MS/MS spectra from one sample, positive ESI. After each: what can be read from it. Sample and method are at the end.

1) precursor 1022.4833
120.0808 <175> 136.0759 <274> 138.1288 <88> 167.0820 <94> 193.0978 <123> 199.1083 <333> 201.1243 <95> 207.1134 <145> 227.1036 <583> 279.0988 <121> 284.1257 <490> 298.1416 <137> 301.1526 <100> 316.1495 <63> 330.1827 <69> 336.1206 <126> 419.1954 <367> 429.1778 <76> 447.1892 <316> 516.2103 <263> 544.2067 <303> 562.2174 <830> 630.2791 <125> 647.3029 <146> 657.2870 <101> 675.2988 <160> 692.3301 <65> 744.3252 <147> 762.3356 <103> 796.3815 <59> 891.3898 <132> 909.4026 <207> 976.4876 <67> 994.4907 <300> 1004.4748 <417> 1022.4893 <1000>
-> Low-mass fragments fit 167.0820 C8H11N2O2+, 136.0759 C8H10NO+, 120.0808 C8H10N+. Commonly read as 136.0759 (tyrosine immonium), 120.0808 (phenylalanine immonium), though other structures fit. It comes off at 6.8 min.

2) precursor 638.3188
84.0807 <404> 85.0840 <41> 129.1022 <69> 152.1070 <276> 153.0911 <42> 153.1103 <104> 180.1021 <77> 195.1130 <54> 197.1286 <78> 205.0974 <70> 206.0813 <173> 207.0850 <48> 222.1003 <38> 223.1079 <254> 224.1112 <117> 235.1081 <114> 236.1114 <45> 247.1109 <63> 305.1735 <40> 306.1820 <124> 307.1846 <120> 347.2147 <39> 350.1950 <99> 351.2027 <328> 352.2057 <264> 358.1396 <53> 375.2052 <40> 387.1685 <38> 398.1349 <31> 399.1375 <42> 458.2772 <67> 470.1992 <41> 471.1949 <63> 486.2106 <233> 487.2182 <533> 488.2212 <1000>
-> Ion C33H44N5O8+, likely [M+H]+ of C33H43N5O8; structure open. A better scan would help confirm this. Confidence 0.77. It comes off at 6.9 min.
Peak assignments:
  m/z 487.2182 C24H31N4O7+
  m/z 458.2772 C24H36N5O4+
  m/z 358.1396 C18H20N3O5+
  m/z 352.2057 C26H26N+
  m/z 306.1820 C16H24N3O3+
  m/z 235.1081 C12H15N2O3+
  m/z 223.1079 C11H15N2O3+
  m/z 206.0813 C11H12NO3+
  m/z 205.0974 C11H13N2O2+
  m/z 197.1286 C10H17N2O2+
  m/z 195.1130 C10H15N2O2+
  m/z 180.1021 C10H14NO2+
  m/z 153.0911 C9H13O2+
  m/z 152.1070 C9H14NO+
  m/z 129.1022 C6H13N2O+
  m/z 84.0807 C5H10N+

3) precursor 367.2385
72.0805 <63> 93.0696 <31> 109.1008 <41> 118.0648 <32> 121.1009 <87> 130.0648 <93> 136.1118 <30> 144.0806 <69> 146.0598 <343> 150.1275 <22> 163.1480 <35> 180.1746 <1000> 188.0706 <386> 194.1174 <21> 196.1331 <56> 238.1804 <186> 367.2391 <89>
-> Ion C23H31N2O2+, likely [M+H]+ of C23H30N2O2; structure open. Confidence 0.82. It comes off at 6.9 min.
Peak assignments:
  m/z 367.2391 precursor
  m/z 238.1804 C14H24NO2+
  m/z 196.1331 C11H18NO2+
  m/z 188.0706 C11H10NO2+
  m/z 180.1746 C12H22N+
  m/z 146.0598 C9H8NO+
  m/z 144.0806 C10H10N+
  m/z 130.0648 C9H8N+
  m/z 121.1009 C9H13+
  m/z 109.1008 C8H13+
  m/z 72.0805 C4H10N+

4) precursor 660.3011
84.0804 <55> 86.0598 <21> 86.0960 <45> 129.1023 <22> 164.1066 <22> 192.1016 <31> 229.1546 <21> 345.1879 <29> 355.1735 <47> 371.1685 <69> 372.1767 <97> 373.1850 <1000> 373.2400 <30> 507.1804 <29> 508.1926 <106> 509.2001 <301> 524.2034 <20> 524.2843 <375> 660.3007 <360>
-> Ion C33H43N5NaO8+, likely [M+Na]+ of C33H43N5O8; structure open. Another ion of the same compound would help confirm this. Confidence 0.71. It comes off at 6.9 min.
Peak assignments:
  m/z 660.3007 precursor
  m/z 524.2843 C26H39N5NaO5+
  m/z 509.2001 C24H30N4NaO7+
  m/z 372.1767 C16H26N3O7+
  m/z 86.0960 C5H12N+
  m/z 84.0804 C5H10N+

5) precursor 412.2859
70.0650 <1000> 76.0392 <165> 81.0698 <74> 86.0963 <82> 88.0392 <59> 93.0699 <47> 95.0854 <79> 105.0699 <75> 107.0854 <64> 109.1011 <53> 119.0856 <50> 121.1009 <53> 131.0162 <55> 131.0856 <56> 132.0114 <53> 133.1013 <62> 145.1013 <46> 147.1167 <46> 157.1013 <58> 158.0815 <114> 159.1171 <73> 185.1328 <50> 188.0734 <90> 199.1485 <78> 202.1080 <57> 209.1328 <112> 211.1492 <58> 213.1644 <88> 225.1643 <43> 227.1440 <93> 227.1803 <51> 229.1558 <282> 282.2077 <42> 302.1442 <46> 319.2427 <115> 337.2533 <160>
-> Precursor loses C2H5NO2 to 337.2533. Ranked ion formulas (unconfirmed): C26H38NO3+, score 0.74. Assuming C26H38NO3+: fragments: 337.2533 C24H33O+, 319.2427 C24H31+, 282.2077 C16H28NO3+, 227.1803 C17H23+, 227.1440 C16H19O+, 225.1643 C17H21+, 213.1644 C16H21+, 211.1492 C16H19+, 209.1328 C16H17+, 199.1485 C15H19+, 185.1328 C14H17+, 159.1171 C12H15+, 158.0815 C7H12NO3+, 157.1013 C12H13+, 147.1167 C11H15+, 145.1013 C11H13+, 133.1013 C10H13+, 131.0856 C10H11+, 121.1009 C9H13+, 119.0856 C9H11+, 109.1011 C8H13+, 107.0854 C8H11+, 105.0699 C8H9+, 95.0854 C7H11+, 93.0699 C7H9+, 88.0392 C3H6NO2+, 86.0963 C5H12N+, 81.0698 C6H9+, 76.0392 C2H6NO2+, 70.0650 C4H8N+. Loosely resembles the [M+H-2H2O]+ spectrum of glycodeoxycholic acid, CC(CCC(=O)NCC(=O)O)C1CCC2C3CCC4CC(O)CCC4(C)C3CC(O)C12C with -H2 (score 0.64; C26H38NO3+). It comes off at 6.9 min.

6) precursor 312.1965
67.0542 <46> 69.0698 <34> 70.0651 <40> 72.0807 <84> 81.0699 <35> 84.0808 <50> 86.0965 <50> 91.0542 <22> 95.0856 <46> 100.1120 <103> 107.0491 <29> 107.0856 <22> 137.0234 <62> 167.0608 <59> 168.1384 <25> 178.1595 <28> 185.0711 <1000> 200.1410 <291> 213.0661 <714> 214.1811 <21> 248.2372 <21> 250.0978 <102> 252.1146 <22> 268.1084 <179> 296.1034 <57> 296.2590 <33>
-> Best ion formula, uncertain: C20H26NO2+. A better scan would help confirm this. Much of the strong signal is not assigned to this ion. It comes off at 7.0 min.

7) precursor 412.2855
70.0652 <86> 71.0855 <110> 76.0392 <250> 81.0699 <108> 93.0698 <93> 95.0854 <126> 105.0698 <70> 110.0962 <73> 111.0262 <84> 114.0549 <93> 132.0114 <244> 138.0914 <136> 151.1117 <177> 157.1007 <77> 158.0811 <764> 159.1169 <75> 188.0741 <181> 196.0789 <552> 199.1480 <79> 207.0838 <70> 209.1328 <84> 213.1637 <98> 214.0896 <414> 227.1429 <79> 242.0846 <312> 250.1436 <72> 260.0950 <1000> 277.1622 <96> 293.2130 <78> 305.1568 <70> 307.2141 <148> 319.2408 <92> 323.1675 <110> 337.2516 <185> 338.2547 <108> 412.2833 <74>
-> Best ion formula, uncertain: C26H38NO3+. Much of the strong signal is not assigned to this ion. It comes off at 7.1 min.

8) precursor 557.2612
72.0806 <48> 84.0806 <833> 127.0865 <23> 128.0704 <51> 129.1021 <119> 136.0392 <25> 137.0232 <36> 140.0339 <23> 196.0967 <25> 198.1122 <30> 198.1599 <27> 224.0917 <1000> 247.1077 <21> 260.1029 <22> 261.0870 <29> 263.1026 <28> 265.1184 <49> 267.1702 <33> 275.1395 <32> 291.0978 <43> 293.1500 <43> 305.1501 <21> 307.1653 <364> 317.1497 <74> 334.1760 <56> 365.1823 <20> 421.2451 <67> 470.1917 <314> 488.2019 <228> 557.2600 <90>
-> Ion C28H37N4O8+, likely [M+H]+ of C28H36N4O8; structure open. Confidence 0.82. It comes off at 7.1 min.
Peak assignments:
  m/z 557.2600 precursor
  m/z 488.2019 C24H30N3O8+
  m/z 470.1917 C24H28N3O7+
  m/z 421.2451 C21H33N4O5+
  m/z 334.1760 C17H24N3O4+
  m/z 317.1497 C17H21N2O4+
  m/z 307.1653 C16H23N2O4+
  m/z 293.1500 C15H21N2O4+
  m/z 291.0978 C14H15N2O5+
  m/z 265.1184 C13H17N2O4+
  m/z 224.0917 C11H14NO4+
  m/z 129.1021 C6H13N2O+
  m/z 128.0704 C6H10NO2+
  m/z 84.0806 C5H10N+
  m/z 72.0806 C4H10N+

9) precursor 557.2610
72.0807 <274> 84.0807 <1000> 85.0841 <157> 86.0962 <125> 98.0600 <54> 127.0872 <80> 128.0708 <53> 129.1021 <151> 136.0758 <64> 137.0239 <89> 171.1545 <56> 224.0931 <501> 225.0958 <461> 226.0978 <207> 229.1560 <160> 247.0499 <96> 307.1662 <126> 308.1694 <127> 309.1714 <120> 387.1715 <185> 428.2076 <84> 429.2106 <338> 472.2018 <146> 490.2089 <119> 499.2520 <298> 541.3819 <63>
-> Ion C28H37N4O8+, likely [M+H]+ of C28H36N4O8; structure open. A better scan would help confirm this. Confidence 0.77. It comes off at 7.2 min.
Peak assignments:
  m/z 429.2106 C19H31N3O8+•
  m/z 428.2076 C24H30NO6+
  m/z 309.1714 C18H21N4O+
  m/z 307.1662 C16H23N2O4+
  m/z 137.0239 C7H5O3+
  m/z 136.0758 C8H10NO+
  m/z 129.1021 C6H13N2O+
  m/z 128.0708 C6H10NO2+
  m/z 127.0872 C6H11N2O+
  m/z 98.0600 C5H8NO+
  m/z 86.0962 C5H12N+
  m/z 84.0807 C5H10N+
  m/z 72.0807 C4H10N+

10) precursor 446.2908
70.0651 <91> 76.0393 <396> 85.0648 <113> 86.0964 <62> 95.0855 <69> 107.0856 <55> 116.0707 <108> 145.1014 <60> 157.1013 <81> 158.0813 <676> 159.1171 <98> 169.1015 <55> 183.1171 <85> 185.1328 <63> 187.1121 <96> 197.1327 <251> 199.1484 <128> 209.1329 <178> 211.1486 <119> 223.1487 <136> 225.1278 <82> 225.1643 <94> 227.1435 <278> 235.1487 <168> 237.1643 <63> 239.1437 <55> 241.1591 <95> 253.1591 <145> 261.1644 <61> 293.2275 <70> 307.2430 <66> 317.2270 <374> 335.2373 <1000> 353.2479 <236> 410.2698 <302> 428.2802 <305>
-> Tentatively 7-oxo-glycodeoxycholate, CC(CCC(=O)NCC(=O)O)C1CCC2C3C(=O)CC4CC(O)CCC4(C)C3CC(O)C12C or a related isomer (C26H41NO6, [M+H-H2O]+). Class: Steroids and steroid derivatives. Confidence 0.52. It comes off at 7.2 min.
Ranked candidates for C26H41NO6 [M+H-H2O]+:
  7-oxo-glycodeoxycholate, CC(CCC(=O)NCC(=O)O)C1CCC2C3C(=O)CC4CC(O)CCC4(C)C3CC(O)C12C (42%)
  not listed (58%)
Peak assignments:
  m/z 428.2802 C26H38NO4+
  m/z 410.2698 C26H36NO3+
  m/z 353.2479 C24H33O2+
  m/z 335.2373 C24H31O+
  m/z 317.2270 C24H29+
  m/z 307.2430 C23H31+
  m/z 293.2275 C22H29+
  m/z 253.1591 C18H21O+
  m/z 241.1591 C17H21O+
  m/z 239.1437 C17H19O+
  m/z 237.1643 C18H21+
  m/z 235.1487 C18H19+
  m/z 227.1435 C16H19O+
  m/z 225.1643 C17H21+
  m/z 225.1278 C16H17O+
  m/z 223.1487 C17H19+
  m/z 211.1486 C16H19+
  m/z 209.1329 C16H17+
  m/z 199.1484 C15H19+
  m/z 197.1327 C15H17+
  m/z 187.1121 C13H15O+
  m/z 185.1328 C14H17+
  m/z 183.1171 C14H15+
  m/z 169.1015 C13H13+
  m/z 159.1171 C12H15+
  m/z 158.0813 C7H12NO3+
  m/z 157.1013 C12H13+
  m/z 145.1014 C11H13+
  m/z 116.0707 C5H10NO2+
  m/z 107.0856 C8H11+
  m/z 95.0855 C7H11+
  m/z 86.0964 C5H12N+
  m/z 85.0648 C5H9O+
  m/z 76.0393 C2H6NO2+
  m/z 70.0651 C4H8N+

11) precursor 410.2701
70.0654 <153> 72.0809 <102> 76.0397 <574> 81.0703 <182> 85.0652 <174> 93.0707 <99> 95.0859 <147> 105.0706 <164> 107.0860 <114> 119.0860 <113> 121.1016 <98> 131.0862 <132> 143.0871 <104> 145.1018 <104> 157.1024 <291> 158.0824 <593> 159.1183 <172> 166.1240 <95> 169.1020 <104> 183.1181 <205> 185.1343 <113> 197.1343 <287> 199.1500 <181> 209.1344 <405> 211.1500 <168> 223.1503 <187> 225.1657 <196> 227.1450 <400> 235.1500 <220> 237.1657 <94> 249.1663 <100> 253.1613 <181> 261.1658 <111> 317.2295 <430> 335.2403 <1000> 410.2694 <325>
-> Best ion formula, uncertain: C26H36NO3+. Another ion of the same compound would help confirm this. It comes off at 7.2 min.

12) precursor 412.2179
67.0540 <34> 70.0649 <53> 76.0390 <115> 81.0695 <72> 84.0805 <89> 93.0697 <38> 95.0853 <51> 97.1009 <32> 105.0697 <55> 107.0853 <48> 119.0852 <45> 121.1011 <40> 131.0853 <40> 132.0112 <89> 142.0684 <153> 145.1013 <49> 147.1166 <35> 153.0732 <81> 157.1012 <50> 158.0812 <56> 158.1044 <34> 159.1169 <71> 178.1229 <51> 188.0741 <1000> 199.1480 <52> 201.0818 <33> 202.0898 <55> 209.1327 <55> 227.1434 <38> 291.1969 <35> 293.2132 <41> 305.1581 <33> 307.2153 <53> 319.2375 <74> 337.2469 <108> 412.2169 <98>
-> Low-mass fragments fit 159.1169 C12H15+, 158.0812 C7H12NO3+, 157.1012 C12H13+, 105.0697 C8H9+, 95.0853 C7H11+, 84.0805 C5H10N+, 81.0695 C6H9+, 76.0390 C2H6NO2+, 70.0649 C4H8N+. It comes off at 7.3 min.

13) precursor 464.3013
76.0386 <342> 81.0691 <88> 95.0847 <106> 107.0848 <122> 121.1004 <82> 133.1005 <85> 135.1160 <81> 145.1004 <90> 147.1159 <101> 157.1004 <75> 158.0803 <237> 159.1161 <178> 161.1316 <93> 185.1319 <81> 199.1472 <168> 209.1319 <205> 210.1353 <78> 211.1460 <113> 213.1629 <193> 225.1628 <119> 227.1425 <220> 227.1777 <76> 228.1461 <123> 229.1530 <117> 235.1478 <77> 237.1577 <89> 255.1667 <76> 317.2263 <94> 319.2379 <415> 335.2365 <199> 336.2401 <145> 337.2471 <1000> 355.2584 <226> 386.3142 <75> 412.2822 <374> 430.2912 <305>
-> Ion C26H42NO6+, likely [M+H]+ of C26H41NO6; structure open. Class: Steroids and steroid derivatives. A better scan would help confirm this. Confidence 0.87. It comes off at 7.3 min.
Ranked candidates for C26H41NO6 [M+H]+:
  7-oxo-glycodeoxycholate, CC(CCC(=O)NCC(=O)O)C1CCC2C3C(=O)CC4CC(O)CCC4(C)C3CC(O)C12C (44%)
  not listed (56%)
Peak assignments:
  m/z 412.2822 C23H40O6+•
  m/z 335.2365 C24H31O+
  m/z 317.2263 C24H29+
  m/z 235.1478 C18H19+
  m/z 227.1425 C16H19O+
  m/z 209.1319 C16H17+
  m/z 185.1319 C14H17+
  m/z 161.1316 C12H17+
  m/z 159.1161 C12H15+
  m/z 158.0803 C7H12NO3+
  m/z 157.1004 C12H13+
  m/z 147.1159 C11H15+
  m/z 145.1004 C11H13+
  m/z 135.1160 C10H15+
  m/z 133.1005 C10H13+
  m/z 121.1004 C9H13+
  m/z 107.0848 C8H11+
  m/z 95.0847 C7H11+
  m/z 81.0691 C6H9+
  m/z 76.0386 C2H6NO2+

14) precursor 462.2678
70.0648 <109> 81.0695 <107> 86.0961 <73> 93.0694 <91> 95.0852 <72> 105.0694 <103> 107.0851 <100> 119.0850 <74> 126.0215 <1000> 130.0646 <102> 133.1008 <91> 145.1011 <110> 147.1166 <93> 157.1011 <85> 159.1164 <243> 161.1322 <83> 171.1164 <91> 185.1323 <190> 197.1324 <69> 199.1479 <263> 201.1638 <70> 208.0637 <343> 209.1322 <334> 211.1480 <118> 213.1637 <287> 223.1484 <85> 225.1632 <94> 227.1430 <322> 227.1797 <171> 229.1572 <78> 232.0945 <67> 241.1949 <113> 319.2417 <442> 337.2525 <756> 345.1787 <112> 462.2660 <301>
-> Best ion formula, uncertain: C26H40NO4S+. Confidence 0.64. It comes off at 7.3 min.
Peak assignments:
  m/z 462.2660 precursor
  m/z 337.2525 C24H33O+
  m/z 319.2417 C24H31+
  m/z 241.1949 C18H25+
  m/z 227.1797 C17H23+
  m/z 227.1430 C16H19O+
  m/z 225.1632 C17H21+
  m/z 223.1484 C17H19+
  m/z 213.1637 C16H21+
  m/z 211.1480 C16H19+
  m/z 209.1322 C16H17+
  m/z 208.0637 C7H14NO4S+
  m/z 201.1638 C15H21+
  m/z 199.1479 C15H19+
  m/z 197.1324 C15H17+
  m/z 185.1323 C14H17+
  m/z 171.1164 C13H15+
  m/z 161.1322 C12H17+
  m/z 159.1164 C12H15+
  m/z 157.1011 C12H13+
  m/z 147.1166 C11H15+
  m/z 145.1011 C11H13+
  m/z 133.1008 C10H13+
  m/z 130.0646 C9H8N+
  m/z 126.0215 C2H8NO3S+
  m/z 119.0850 C9H11+
  m/z 107.0851 C8H11+
  m/z 105.0694 C8H9+
  m/z 95.0852 C7H11+
  m/z 93.0694 C7H9+
  m/z 86.0961 C5H12N+
  m/z 81.0695 C6H9+
  m/z 70.0648 C4H8N+

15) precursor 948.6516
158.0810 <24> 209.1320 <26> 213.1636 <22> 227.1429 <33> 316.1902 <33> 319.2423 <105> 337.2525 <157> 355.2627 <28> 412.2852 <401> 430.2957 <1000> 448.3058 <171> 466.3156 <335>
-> Tentatively glycocholic acid, CC(CCC(=O)NCC(=O)O)C1CCC2C3C(O)CC4CC(O)CCC4(C)C3CC(O)C12C (C26H43NO6, [2M+NH4]+). Another ion of the same compound would help confirm this. Confidence 0.55. It comes off at 7.4 min.
Peak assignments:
  m/z 466.3156 C26H44NO6+
  m/z 448.3058 C26H42NO5+
  m/z 430.2957 C26H40NO4+
  m/z 412.2852 C26H38NO3+
  m/z 337.2525 C24H33O+
  m/z 319.2423 C24H31+

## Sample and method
Organism or sample type: Burkholderia
Acquired on: Orbitrap ID-X
Study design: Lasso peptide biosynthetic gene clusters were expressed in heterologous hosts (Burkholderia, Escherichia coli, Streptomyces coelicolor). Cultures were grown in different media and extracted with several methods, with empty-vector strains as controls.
Method: Orbitrap ID-X LC-MS/MS
Medium: 2S4G
Extract: butanol
Data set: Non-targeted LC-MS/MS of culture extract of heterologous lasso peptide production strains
